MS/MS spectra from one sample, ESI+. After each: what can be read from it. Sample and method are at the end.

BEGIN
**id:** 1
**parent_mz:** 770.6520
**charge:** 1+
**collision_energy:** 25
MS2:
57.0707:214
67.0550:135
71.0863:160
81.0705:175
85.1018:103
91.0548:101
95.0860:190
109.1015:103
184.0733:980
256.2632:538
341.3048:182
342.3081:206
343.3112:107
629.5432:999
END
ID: By mass alone: 95.0860 C7H11+, 81.0705 C6H9+, 57.0707 C4H9+.

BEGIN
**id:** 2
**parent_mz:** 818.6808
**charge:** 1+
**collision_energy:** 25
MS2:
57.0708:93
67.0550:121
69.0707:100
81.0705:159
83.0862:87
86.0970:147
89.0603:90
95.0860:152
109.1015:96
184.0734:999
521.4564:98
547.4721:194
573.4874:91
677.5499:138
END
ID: By mass alone: 95.0860 C7H11+, 86.0970 C5H12N+, 81.0705 C6H9+.

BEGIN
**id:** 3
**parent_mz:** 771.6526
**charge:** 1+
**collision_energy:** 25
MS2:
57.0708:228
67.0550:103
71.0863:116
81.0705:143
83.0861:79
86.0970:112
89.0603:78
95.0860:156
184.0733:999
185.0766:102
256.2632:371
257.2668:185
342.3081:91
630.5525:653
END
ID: By mass alone: 95.0860 C7H11+, 81.0705 C6H9+, 71.0863 C5H11+.

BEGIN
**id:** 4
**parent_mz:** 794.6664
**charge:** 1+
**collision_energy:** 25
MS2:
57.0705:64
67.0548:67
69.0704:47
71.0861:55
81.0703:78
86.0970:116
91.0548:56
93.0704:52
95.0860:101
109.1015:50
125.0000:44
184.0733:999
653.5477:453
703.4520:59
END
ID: By mass alone: 95.0860 C7H11+, 86.0970 C5H12N+, 81.0703 C6H9+.

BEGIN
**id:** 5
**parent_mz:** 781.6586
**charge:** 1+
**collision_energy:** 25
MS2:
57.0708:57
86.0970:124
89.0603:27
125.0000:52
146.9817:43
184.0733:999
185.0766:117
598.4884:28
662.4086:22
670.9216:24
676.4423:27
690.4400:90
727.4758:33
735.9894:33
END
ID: Tentative composition C46H90N2O5P+. Another ion of the same compound would help confirm this.

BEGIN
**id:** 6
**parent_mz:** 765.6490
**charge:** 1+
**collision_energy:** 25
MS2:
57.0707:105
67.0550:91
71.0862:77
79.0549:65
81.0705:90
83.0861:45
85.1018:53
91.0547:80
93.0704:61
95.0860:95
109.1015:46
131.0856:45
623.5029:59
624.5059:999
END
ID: By mass alone: 95.0860 C7H11+, 67.0550 C5H7+, 57.0707 C4H9+.

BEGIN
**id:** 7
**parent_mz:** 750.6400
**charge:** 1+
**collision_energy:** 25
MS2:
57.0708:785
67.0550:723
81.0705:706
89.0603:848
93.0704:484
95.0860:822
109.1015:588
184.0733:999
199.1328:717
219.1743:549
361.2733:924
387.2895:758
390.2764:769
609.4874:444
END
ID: By mass alone: 95.0860 C7H11+, 89.0603 C4H9O2+, 67.0550 C5H7+. Commonly read as 89.0603 (polyethylene glycol unit), though other structures fit.

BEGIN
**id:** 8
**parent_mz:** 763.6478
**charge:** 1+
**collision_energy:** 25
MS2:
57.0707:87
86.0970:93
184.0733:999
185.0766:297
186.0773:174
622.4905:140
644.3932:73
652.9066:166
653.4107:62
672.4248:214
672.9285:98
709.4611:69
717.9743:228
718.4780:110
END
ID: By mass alone: 86.0970 C5H12N+, 57.0707 C4H9+.

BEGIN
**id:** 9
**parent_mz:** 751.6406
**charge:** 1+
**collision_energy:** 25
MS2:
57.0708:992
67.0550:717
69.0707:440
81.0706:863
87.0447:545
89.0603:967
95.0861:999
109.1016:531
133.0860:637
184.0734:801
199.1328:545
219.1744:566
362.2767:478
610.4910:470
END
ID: By mass alone: 95.0861 C7H11+, 89.0603 C4H9O2+, 81.0706 C6H9+. Commonly read as 89.0603 (polyethylene glycol unit), though other structures fit.

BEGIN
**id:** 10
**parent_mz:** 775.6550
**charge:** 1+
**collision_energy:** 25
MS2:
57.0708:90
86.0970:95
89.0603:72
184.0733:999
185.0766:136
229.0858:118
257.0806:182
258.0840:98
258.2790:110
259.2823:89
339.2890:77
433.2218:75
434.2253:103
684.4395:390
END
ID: By mass alone: 89.0603 C4H9O2+, 86.0970 C5H12N+.

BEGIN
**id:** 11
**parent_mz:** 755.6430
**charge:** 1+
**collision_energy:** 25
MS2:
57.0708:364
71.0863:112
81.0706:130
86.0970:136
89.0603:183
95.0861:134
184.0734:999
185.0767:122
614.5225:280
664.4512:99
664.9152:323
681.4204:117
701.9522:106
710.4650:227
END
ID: By mass alone: 95.0861 C7H11+, 89.0603 C4H9O2+, 86.0970 C5H12N+. Commonly read as 89.0603 (polyethylene glycol unit), though other structures fit.

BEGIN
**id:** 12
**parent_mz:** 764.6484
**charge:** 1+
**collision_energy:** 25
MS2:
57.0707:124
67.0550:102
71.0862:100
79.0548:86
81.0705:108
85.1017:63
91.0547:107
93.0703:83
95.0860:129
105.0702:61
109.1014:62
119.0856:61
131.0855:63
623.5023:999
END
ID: By mass alone: 95.0860 C7H11+, 81.0705 C6H9+, 57.0707 C4H9+.

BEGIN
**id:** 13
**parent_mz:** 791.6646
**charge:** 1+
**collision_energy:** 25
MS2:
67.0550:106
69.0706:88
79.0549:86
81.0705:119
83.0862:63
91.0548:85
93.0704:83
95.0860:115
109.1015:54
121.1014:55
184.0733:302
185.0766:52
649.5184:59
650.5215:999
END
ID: By mass alone: 95.0860 C7H11+, 81.0705 C6H9+, 67.0550 C5H7+.

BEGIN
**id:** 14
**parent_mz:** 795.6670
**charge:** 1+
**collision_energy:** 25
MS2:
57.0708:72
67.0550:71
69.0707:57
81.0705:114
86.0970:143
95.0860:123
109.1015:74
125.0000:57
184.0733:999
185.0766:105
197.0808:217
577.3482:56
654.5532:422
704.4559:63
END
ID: By mass alone: 95.0860 C7H11+, 86.0970 C5H12N+, 81.0705 C6H9+.

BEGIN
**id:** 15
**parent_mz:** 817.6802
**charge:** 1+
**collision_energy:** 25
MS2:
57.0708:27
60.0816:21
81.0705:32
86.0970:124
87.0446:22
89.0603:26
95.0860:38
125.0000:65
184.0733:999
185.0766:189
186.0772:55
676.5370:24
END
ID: Tentative composition C46H94N2O7P+. Another ion of the same compound would help confirm this. (p = 0.71).

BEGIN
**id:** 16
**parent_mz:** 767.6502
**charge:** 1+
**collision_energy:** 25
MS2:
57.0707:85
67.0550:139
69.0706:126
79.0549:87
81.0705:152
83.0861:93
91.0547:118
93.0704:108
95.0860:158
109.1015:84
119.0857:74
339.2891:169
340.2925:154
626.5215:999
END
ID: By mass alone: 95.0860 C7H11+, 81.0705 C6H9+, 67.0550 C5H7+.

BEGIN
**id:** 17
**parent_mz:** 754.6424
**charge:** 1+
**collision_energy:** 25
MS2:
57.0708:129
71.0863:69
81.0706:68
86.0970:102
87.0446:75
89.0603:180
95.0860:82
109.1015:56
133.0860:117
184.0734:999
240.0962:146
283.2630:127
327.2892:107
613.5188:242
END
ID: By mass alone: 95.0860 C7H11+, 89.0603 C4H9O2+, 86.0970 C5H12N+. Commonly read as 89.0603 (polyethylene glycol unit), though other structures fit.

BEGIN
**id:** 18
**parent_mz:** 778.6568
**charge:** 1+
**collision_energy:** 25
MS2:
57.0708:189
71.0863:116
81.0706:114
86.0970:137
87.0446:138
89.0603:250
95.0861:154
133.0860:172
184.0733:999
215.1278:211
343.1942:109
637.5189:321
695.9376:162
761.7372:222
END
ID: By mass alone: 95.0861 C7H11+, 89.0603 C4H9O2+, 87.0446 C4H7O2+. Commonly read as 89.0603 (polyethylene glycol unit), though other structures fit.

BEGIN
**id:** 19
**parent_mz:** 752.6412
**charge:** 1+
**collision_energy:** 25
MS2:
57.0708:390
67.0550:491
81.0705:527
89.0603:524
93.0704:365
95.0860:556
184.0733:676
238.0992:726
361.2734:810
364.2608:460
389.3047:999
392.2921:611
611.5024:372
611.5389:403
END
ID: By mass alone: 95.0860 C7H11+, 89.0603 C4H9O2+, 81.0705 C6H9+. Commonly read as 89.0603 (polyethylene glycol unit), though other structures fit.

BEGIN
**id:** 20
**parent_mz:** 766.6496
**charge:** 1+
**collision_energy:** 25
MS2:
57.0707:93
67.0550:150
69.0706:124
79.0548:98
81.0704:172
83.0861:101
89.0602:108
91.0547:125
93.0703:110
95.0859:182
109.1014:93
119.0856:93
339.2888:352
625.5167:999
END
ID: By mass alone: 95.0859 C7H11+, 81.0704 C6H9+, 67.0550 C5H7+.

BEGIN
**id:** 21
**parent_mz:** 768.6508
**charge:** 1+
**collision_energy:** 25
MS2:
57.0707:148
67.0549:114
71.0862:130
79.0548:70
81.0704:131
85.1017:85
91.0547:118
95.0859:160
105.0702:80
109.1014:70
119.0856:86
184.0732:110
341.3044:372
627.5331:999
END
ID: By mass alone: 95.0859 C7H11+, 81.0704 C6H9+, 57.0707 C4H9+.

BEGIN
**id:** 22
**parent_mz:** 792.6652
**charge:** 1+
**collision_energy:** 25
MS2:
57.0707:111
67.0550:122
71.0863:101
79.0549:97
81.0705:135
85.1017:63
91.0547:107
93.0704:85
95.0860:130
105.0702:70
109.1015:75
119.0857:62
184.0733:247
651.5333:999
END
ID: By mass alone: 95.0860 C7H11+, 81.0705 C6H9+, 67.0550 C5H7+.

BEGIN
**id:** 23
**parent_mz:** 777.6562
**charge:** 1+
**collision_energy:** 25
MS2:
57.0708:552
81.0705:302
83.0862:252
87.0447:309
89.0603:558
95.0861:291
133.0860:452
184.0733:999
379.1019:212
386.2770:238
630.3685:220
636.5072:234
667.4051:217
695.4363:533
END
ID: By mass alone: 89.0603 C4H9O2+, 87.0447 C4H7O2+, 81.0705 C6H9+. Commonly read as 89.0603 (polyethylene glycol unit), though other structures fit.

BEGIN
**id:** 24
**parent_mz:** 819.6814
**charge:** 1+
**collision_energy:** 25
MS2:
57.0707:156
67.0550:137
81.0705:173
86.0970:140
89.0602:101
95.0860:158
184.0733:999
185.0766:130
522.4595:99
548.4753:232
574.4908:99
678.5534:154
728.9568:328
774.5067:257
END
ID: By mass alone: 95.0860 C7H11+, 81.0705 C6H9+, 57.0707 C4H9+.

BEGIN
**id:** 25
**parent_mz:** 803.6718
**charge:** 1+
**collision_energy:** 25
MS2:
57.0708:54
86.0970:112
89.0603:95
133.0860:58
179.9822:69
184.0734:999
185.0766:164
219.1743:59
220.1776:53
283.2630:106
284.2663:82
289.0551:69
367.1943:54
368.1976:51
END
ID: By mass alone: 89.0603 C4H9O2+, 86.0970 C5H12N+.

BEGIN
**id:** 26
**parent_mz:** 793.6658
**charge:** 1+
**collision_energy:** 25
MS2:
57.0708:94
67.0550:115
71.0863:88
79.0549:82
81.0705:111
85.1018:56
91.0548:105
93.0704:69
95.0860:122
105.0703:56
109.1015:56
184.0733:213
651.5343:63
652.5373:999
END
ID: By mass alone: 95.0860 C7H11+, 81.0705 C6H9+, 67.0550 C5H7+.

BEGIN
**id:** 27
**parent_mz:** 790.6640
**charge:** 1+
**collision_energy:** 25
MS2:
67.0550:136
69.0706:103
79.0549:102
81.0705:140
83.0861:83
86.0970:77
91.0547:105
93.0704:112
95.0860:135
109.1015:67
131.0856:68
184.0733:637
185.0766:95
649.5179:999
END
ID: By mass alone: 95.0860 C7H11+, 81.0705 C6H9+, 67.0550 C5H7+.

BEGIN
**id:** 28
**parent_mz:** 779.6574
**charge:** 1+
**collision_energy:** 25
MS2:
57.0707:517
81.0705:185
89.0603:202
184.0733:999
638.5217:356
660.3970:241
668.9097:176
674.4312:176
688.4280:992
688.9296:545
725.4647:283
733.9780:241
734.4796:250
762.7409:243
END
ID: By mass alone: 89.0603 C4H9O2+, 81.0705 C6H9+, 57.0707 C4H9+. Commonly read as 89.0603 (polyethylene glycol unit), though other structures fit.

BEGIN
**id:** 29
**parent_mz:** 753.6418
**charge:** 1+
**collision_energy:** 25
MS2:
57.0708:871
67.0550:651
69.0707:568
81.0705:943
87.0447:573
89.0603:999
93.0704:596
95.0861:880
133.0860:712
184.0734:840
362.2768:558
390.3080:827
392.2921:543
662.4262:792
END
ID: By mass alone: 95.0861 C7H11+, 89.0603 C4H9O2+, 81.0705 C6H9+. Commonly read as 89.0603 (polyethylene glycol unit), though other structures fit.

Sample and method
Organism or sample type: Mus musculus
Acquired on: Thermo Q Exactive Plus Orbitrap
Study design: Mice were orally gavaged weekly for 12 weeks with 50 nm nanoplastic or 500 nm microplastic polystyrene particles, or PBS as control. Liver lipidomics was used to assess changes in hepatic lipid metabolism after particle ingestion.
Sample: material: liver; treatment: 50 nm polystyrene nanoplastic; time: 12 weeks; dose: 100 mg/kg body weight weekly; condition: 50 nm
Title: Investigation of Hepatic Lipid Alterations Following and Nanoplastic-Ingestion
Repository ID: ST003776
